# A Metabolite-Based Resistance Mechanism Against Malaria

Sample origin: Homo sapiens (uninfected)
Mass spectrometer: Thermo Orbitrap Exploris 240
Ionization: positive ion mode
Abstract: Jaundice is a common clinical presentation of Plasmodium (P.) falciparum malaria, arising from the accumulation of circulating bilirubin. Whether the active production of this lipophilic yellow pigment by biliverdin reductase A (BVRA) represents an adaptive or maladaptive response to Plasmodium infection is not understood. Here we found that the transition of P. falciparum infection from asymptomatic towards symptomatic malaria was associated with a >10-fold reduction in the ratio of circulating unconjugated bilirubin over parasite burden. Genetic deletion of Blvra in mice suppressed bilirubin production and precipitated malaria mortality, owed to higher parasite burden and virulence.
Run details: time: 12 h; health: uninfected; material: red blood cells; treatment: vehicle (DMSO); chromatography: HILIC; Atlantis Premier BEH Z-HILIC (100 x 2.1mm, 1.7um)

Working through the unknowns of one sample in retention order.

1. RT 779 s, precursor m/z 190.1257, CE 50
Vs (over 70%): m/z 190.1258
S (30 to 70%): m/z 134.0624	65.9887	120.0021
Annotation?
Ion formula probably C9H20NOS+.

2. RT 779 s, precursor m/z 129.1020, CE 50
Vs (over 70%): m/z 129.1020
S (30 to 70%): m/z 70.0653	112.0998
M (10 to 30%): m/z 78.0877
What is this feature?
C6H13N2O+; most likely C6H12N2O as [M+H]+. No structure assigned. (p = 0.79) The spectrum may be mixed.
Assigned peaks: 70.0653 C4H8N+ (loss of C2H5NO); 129.1020 C6H13N2O+ (precursor)

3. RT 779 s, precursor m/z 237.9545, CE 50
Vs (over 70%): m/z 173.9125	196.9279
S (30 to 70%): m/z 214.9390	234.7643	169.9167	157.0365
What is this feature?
Likely inorganic or metal-containing ion. A better scan would help confirm this. (p = 0.78)

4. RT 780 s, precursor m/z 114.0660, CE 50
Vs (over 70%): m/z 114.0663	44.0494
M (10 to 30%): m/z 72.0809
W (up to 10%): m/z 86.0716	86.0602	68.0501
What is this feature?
[M+H]+ of C4H7N3O, probably Creatinine, CN1CC(=O)NC1=N. Likely class: Carboxylic acids and derivatives. (p = 0.87).
Assigned peaks: 44.0494 C2H6N+ (loss of C2H2N2O); 86.0716 C3H8N3+ (loss of CO); 114.0663 C4H8N3O+ (precursor)
Structure candidates for C4H7N3O [M+H]+, most likely first: 0.87 Creatinine, CN1CC(=O)NC1=N; 0.13 none of these

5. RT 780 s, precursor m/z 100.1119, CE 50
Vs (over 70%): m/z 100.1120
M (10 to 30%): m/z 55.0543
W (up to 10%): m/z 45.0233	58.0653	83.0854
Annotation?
C6H14N+; most likely C6H13N as [M+H]+. No structure assigned. (p = 0.86).
Assigned peaks: 55.0543 C4H7+ (loss of C2H7N); 58.0653 C3H8N+ (loss of C3H6); 83.0854 C6H11+ (loss of NH3); 100.1120 C6H14N+ (precursor)
Structure candidates for C6H13N [M+H]+, most likely first: 0.48 Cyclohexylamine, NC1CCCCC1; 0.04 2,3-dimethylbut-3-en-1-amine, C=C(C)C(C)CN; 0.03 2-methylpent-1-en-3-amine, C=C(C)C(N)CC; 0.45 none of these

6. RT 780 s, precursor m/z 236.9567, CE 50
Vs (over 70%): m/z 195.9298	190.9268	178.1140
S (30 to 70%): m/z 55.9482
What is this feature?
Likely inorganic or metal-containing ion. (p = 0.65)

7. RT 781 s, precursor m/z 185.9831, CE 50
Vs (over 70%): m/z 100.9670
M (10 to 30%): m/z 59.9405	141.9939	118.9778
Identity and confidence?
Likely inorganic or metal-containing ion. (p = 0.80)

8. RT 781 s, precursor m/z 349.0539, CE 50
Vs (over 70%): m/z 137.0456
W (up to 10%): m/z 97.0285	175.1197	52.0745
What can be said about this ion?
[M+H]+ of C10H13N4O8P; best candidate, uncertain: Inosine-5'-monophosphate, O=c1nc[nH]c2c1ncn2C1OC(COP(=O)(O)O)C(O)C1O. (p = 0.51).
Assigned peaks: 97.0285 C5H5O2+; 137.0456 C5H5N4O+
Structure candidates for C10H13N4O8P [M+H]+, most likely first: 0.51 Inosine-5'-monophosphate, O=c1nc[nH]c2c1ncn2C1OC(COP(=O)(O)O)C(O)C1O; 0.04 Inosine 2'-phosphate, O=c1nc[nH]c2c1ncn2C1OC(CO)C(O)C1OP(=O)(O)O; 0.45 none of these

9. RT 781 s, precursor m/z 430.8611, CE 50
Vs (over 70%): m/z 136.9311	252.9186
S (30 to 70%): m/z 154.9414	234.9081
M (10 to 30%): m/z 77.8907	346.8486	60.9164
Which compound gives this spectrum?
Likely inorganic or metal-containing ion. A better scan would help confirm this. (p = 0.78)

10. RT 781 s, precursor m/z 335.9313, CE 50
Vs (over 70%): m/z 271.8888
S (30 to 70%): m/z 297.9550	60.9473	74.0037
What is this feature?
Likely inorganic or metal-containing ion. (p = 0.65)

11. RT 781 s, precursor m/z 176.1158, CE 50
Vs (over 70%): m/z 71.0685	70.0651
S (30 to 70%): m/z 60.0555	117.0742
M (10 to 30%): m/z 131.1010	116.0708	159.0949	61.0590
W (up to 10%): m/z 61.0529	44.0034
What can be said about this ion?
Unassigned. The spectrum may be mixed.

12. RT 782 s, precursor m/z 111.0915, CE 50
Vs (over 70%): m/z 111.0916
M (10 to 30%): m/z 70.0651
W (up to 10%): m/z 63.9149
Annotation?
The ion is C6H11N2+. A better scan would help confirm this. (p = 0.97).
Assigned peaks: 70.0651 C4H8N+ (loss of C2H3N); 111.0916 C6H11N2+ (precursor)

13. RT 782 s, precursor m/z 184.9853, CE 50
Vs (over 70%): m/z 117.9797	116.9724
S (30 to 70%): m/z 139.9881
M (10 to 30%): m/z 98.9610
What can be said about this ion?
Likely inorganic or metal-containing ion. (p = 0.65)

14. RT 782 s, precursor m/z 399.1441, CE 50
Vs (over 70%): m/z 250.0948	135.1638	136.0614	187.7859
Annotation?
Ion formula probably C15H23N6O5S+. Likely class: 5'-deoxyribonucleosides. (p = 0.84).
Assigned peaks: 136.0614 C5H6N5+; 250.0948 C12H14N2O4+•

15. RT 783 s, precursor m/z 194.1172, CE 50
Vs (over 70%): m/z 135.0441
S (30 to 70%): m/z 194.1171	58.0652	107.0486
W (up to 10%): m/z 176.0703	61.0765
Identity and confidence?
Precursor loses C3H9N to 135.0441.

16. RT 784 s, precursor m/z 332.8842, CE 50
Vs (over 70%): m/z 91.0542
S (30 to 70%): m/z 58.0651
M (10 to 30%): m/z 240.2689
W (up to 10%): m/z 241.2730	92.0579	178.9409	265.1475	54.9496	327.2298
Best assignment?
No annotation. The spectrum may be mixed.

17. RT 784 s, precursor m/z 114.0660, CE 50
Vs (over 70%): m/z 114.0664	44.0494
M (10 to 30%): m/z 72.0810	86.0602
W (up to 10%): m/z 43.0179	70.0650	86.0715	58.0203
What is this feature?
[M+H]+ of C4H7N3O, probably Creatinine, CN1CC(=O)NC1=N. Likely class: Carboxylic acids and derivatives. (p = 0.87).
Assigned peaks: 43.0179 C2H3O+ (loss of C2H5N3); 44.0494 C2H6N+ (loss of C2H2N2O); 86.0715 C3H8N3+ (loss of CO); 114.0664 C4H8N3O+ (precursor)
Structure candidates for C4H7N3O [M+H]+, most likely first: 0.87 Creatinine, CN1CC(=O)NC1=N; 0.13 none of these

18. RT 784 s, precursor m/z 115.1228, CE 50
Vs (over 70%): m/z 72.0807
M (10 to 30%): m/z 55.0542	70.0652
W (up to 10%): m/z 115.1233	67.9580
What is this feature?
C6H15N2+; most likely C6H14N2 as [M+H]+. No structure assigned. (p = 0.74).
Assigned peaks: 55.0542 C4H7+ (loss of C2H8N2); 70.0652 C4H8N+ (loss of C2H7N); 72.0807 C4H10N+ (loss of C2H5N); 115.1233 C6H15N2+ (precursor)
Structure candidates for C6H14N2 [M+H]+, most likely first: 0.05 2,4,5-trimethylimidazolidine, CC1NC(C)C(C)N1; 0.04 2-methyl-1,3-diazepane, CC1NCCCCN1; 0.04 N'-ethenylbutane-1,4-diamine, C=CNCCCCN; 0.03 2-(aziridin-1-yl)-2-methylpropan-1-amine, CC(C)(CN)N1CC1; 0.84 none of these

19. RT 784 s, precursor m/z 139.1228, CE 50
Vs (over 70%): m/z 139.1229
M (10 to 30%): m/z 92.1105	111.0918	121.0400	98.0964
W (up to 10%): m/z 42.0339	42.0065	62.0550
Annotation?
The ion is C8H15N2+.

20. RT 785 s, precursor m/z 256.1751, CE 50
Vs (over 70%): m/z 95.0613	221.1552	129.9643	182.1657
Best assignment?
The ion is C10H26NO6+. Another ion of the same compound would help confirm this. Much of the strong signal is not assigned to this ion.

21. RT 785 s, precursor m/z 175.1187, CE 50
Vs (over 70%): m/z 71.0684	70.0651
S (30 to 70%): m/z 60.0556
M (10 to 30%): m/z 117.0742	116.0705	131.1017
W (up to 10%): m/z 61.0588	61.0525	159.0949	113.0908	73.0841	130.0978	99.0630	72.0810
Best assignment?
The ion is C6H15N4O2+. Likely class: Carboxylic acids and derivatives. (p = 1.00).
Assigned peaks: 70.0651 C4H8N+ (loss of C2H7N3O2); 116.0705 C5H10NO2+ (loss of CH5N3)

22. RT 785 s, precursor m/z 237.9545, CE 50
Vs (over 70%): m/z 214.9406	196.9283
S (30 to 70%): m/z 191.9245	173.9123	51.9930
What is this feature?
Likely inorganic or metal-containing ion. (p = 0.80)
